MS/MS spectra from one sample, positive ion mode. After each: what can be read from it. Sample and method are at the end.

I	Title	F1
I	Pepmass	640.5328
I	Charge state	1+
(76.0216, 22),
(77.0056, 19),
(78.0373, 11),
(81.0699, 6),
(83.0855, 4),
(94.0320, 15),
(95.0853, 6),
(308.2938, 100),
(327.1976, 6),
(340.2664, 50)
Best ion formula, uncertain: C34H74NO9+. A better scan would help confirm this. It comes off at 7.6 min.

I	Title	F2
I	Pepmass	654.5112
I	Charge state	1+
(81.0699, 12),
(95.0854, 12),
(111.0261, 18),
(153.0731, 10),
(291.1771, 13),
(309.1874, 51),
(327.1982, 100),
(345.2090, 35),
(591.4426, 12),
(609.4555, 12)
Best ion formula, uncertain: C38H72NO5S+. Confidence 0.55. It comes off at 7.6 min.
Peaks: 609.4555 = C36H65O5S+ (loss of C2H7N); 591.4426 = C36H63O4S+ (loss of C2H9NO); 345.2090 = C18H33O4S+; 327.1982 = C18H31O3S+; 309.1874 = C18H29O2S+; 291.1771 = C18H27OS+; 153.0731 = C9H13S+; 111.0261 = C6H7S+; 95.0854 = C7H11+; 81.0699 = C6H9+

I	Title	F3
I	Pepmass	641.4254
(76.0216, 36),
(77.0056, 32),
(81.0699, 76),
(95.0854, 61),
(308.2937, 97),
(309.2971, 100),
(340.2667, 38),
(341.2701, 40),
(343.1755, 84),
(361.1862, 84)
Small ions: 95.0854 C7H11+, 81.0699 C6H9+. No confident formula. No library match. It comes off at 7.7 min.

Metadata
Species: Homo sapiens
Mass spectrometer: Q Exactive
Method: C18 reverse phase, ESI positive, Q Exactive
Material: tooth powder
Extract: methanol-water (1:1)
Clinical group: no disease reported
Study: phase2 1000 teeth
